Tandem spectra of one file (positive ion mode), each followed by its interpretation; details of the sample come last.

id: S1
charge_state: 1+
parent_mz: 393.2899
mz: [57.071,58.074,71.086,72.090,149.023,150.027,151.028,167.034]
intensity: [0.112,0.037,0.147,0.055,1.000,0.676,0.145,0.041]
Small ions: 71.086 C5H11+, 57.071 C4H9+. No confident formula. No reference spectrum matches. Observed at 756 s. CE 30.

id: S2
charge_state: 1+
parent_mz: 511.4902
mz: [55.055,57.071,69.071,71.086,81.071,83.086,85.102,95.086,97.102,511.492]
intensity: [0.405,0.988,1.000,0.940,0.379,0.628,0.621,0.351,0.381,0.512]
Ion formula probably C33H67OS+. Observed at 883 s. CE 30.
Peak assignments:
- 55.055 C4H7+
- 57.071 C4H9+
- 69.071 C5H9+
- 71.086 C5H11+
- 81.071 C6H9+
- 83.086 C6H11+
- 85.102 C6H13+
- 95.086 C7H11+
- 97.102 C7H13+
- 511.492 C33H67OS+ precursor

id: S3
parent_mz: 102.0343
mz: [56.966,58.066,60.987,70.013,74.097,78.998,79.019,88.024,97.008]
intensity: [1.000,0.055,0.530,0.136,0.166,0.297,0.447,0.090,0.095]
No confident formula. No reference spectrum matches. The spectrum may be mixed. Observed at 941 s. CE 30.

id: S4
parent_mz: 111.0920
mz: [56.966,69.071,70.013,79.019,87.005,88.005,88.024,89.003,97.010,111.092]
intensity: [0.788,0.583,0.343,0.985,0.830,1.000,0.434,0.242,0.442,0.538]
Ion formula probably C6H11N2+. Much of the strong signal is not assigned to this ion. The spectrum may be mixed. Observed at 431 s. CE 30.

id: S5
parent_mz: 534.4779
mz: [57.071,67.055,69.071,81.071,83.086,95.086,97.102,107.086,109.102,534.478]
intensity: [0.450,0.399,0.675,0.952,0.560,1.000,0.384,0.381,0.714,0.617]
Small ions: 109.102 C8H13+, 107.086 C8H11+, 97.102 C7H13+, 95.086 C7H11+, 83.086 C6H11+, 81.071 C6H9+, 69.071 C5H9+, 67.055 C5H7+, 57.071 C4H9+. Candidate ion formulas, none certain: C36H60N3+ 0.14. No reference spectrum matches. Observed at 759 s. CE 30.

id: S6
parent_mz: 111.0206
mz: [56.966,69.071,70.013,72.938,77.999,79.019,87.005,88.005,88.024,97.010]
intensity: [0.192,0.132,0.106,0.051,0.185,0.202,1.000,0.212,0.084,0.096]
The ion is C4H8KO+. This ion alone may not settle the call. Much of the strong signal is not assigned to this ion. The spectrum may be mixed. Observed at 433 s. CE 30.

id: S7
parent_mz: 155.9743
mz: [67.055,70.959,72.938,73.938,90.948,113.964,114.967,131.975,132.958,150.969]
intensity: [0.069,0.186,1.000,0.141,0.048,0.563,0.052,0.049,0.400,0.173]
Reads as inorganic or metal-containing ion. Observed at 1080 s. CE 30.

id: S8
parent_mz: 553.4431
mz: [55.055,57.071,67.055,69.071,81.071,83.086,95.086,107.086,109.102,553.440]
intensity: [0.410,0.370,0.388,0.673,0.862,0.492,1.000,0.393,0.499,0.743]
Small ions: 109.102 C8H13+, 107.086 C8H11+, 95.086 C7H11+, 83.086 C6H11+, 81.071 C6H9+, 69.071 C5H9+, 67.055 C5H7+. No confident formula. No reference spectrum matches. Observed at 830 s. CE 30.

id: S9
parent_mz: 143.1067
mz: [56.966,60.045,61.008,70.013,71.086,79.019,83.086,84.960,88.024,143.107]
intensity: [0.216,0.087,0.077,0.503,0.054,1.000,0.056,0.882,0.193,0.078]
Ion formula probably C8H15O2+. The call may need more than this one scan. Much of the strong signal is not assigned to this ion. Observed at 519 s. CE 30.

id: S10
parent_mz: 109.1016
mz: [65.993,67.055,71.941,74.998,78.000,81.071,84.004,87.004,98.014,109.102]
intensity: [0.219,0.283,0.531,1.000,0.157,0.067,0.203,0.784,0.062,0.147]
Small ions: 81.071 C6H9+, 67.055 C5H7+. No confident formula. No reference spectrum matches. The spectrum may be mixed. Observed at 500 s. CE 30.

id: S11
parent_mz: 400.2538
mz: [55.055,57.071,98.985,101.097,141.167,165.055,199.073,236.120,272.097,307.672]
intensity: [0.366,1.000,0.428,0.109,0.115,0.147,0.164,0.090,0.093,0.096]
Best structure, with high confidence: Tri(butoxyethyl)phosphate, CCCCOCCOP(=O)(OCCOCCCC)OCCOCCCC (C18H39O7P, [M+H]+). Likely class: Organic phosphoric acids and derivatives. The selected precursor is its M+1 isotope peak. Observed at 510 s. CE 30.

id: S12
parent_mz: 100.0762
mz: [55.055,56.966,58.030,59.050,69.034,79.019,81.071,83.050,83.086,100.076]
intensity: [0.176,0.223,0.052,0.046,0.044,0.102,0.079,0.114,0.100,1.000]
Ion formula probably C5H10NO+. The spectrum may be mixed. Observed at 1031 s. CE 30.

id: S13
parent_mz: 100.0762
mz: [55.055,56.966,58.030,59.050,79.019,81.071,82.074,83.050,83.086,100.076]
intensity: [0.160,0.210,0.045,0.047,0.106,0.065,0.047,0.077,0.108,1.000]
Ion formula probably C5H10NO+. The spectrum may be mixed. Observed at 1059 s. CE 30.

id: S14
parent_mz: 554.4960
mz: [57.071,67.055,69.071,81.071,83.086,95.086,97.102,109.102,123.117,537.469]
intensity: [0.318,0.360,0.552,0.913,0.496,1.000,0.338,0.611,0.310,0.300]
Small ions: 123.117 C9H15+, 109.102 C8H13+, 97.102 C7H13+, 95.086 C7H11+, 83.086 C6H11+, 81.071 C6H9+, 69.071 C5H9+, 67.055 C5H7+, 57.071 C4H9+. Candidate ion formulas, none certain: C34H68NO2S+ 0.11. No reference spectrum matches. Observed at 743 s. CE 30.

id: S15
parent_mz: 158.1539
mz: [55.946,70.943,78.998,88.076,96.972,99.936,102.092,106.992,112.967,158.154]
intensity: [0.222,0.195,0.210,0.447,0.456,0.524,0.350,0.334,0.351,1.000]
Likely formula C9H19NO ([M+H]+, ion C9H20NO+). The spectrum may be mixed. Observed at 309 s. CE 30.

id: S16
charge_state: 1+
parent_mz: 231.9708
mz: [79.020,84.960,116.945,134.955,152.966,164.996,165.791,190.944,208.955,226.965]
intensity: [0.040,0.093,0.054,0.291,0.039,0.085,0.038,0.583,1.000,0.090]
Reads as inorganic or metal-containing ion. Observed at 945 s. CE 30.

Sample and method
Organism: Homo sapiens
Acquired on: Thermo Q Exactive Orbitrap
Sample: strain: T24 bladder cancer cell line; material: cultured cells; treatment: normoxia (control); time: 24 h; method: positive mode, reversed phase; sample source: T24 cells
Title: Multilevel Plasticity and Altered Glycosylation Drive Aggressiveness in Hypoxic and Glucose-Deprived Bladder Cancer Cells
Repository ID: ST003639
